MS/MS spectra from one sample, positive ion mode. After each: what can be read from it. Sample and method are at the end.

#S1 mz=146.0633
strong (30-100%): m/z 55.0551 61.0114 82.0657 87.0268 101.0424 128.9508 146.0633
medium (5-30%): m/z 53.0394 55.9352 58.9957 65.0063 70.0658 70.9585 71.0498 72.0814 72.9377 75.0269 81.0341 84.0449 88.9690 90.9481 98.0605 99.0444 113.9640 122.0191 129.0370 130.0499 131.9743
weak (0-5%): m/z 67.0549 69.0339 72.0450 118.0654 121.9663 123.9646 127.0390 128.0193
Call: Ion formula C6H12NOS+; adduct and structure open. Estimated probability 0.98. tR 1.0 min.
Peak formulas, by exact mass: 146.0633: C6H12NOS+ precursor; 129.0370: C6H9OS+ loss of NH3; 101.0424: C5H9S+ loss of CH3NO; 98.0605: C5H8NO+ loss of CH4S; 87.0268: C4H7S+ loss of C2H5NO; 84.0449: C4H6NO+ loss of C2H6S; 82.0657: C5H8N+ loss of CH4OS; 81.0341: C5H5O+ loss of CH7NS; 75.0269: C3H7S+ loss of C3H5NO; 72.0814: C4H10N+ loss of C2H2OS; 71.0498: C4H7O+ loss of C2H5NS; 70.0658: C4H8N+ loss of C2H4OS; 65.0063: CH5OS+ loss of C5H7N; 61.0114: C2H5S+ loss of C4H7NO; 58.9957: C2H3S+ loss of C4H9NO; 55.0551: C4H7+ loss of C2H5NOS; 53.0394: C4H5+ loss of C2H7NOS

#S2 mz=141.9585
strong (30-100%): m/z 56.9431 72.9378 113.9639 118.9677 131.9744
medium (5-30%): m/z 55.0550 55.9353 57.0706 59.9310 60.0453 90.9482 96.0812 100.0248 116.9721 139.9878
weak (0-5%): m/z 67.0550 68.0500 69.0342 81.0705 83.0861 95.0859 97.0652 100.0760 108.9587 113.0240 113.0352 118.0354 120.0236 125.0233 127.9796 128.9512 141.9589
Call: Reads as inorganic or metal-containing ion. Estimated probability 0.80. tR 1.0 min.

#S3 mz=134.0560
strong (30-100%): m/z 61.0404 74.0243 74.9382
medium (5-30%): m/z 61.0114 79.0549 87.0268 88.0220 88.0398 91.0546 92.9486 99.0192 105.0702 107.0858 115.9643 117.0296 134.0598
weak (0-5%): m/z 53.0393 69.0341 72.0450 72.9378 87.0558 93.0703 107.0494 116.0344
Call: Ion C3H8N3O3+, likely [M+H]+ of C3H7N3O3; structure open. Estimated probability 0.75. tR 1.0 min.
Peak formulas, by exact mass: 117.0296: C3H5N2O3+ loss of NH3; 99.0192: C3H3N2O2+ loss of H2O + NH3; 74.0243: C2H4NO2+ loss of CH4N2O
Ranked candidates for C3H7N3O3 [M+H]+: 24% 2-ureidoglycine, NC(=O)NC(N)C(=O)O; 76% not listed

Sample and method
Run type: pooled QC
Project: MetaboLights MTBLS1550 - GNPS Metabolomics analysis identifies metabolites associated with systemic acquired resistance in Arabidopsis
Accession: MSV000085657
